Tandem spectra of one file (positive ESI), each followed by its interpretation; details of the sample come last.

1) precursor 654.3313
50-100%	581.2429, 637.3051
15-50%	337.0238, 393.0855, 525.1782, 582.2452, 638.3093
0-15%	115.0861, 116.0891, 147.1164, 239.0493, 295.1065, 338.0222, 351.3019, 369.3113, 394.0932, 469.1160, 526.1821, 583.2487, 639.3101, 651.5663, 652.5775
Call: Ion formula probably C33H54NO8P2+. The call may need more than this one scan. Elutes at 660 s.
Peak formulas, by exact mass: 147.1164: C11H15+; 369.3113: C26H41O+; 393.0855: C15H23O8P2+; 469.1160: C21H27O8P2+; 525.1782: C25H35O8P2+; 581.2429: C29H43O8P2+ (C4H11N lost); 637.3051: C33H51O8P2+ (NH3 lost)
Chance of each structure for C33H50O8P2 [M+NH4]+: CC(C)(C)c1ccc(OP2(=O)OCC3(CO2)COP(=O)(Oc2ccc(C(C)(C)C)cc2C(C)(C)C)OC3)c(C(C)(C)C)c1 (30%); something else (70%)

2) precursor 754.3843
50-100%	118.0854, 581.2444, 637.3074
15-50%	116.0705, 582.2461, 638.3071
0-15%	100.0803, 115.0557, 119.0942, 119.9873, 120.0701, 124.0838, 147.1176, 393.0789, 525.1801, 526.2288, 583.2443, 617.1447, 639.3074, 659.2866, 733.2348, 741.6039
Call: Small ions: 147.1176 C11H15+, 118.0854 C5H12NO2+, 116.0705 C5H10NO2+. Elutes at 660 s.

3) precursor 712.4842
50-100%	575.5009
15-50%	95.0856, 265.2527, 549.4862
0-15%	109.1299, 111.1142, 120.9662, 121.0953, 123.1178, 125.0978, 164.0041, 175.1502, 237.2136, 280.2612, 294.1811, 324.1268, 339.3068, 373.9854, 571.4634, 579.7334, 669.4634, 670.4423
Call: A weak lead: PE 34:4, C39H70NO8P, [M+H]+. This scan alone may not settle the call. Elutes at 676 s.
Peak formulas, by exact mass: 95.0856: C7H11+; 123.1178: C9H15+; 265.2527: C18H33O+; 280.2612: C18H34NO+; 294.1811: C13H29NO4P+; 339.3068: C25H39+; 549.4862: C35H65O4+; 575.5009: C37H67O4+; 670.4423: C36H65NO8P+ (C3H6 lost)

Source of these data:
Organism or sample type: Solanum tuberosum
Mass spectrometer: maXis Impact
Strain: All Blue
Flesh color: Purple
Treatment: Steamed
Material: potato tuber
Method: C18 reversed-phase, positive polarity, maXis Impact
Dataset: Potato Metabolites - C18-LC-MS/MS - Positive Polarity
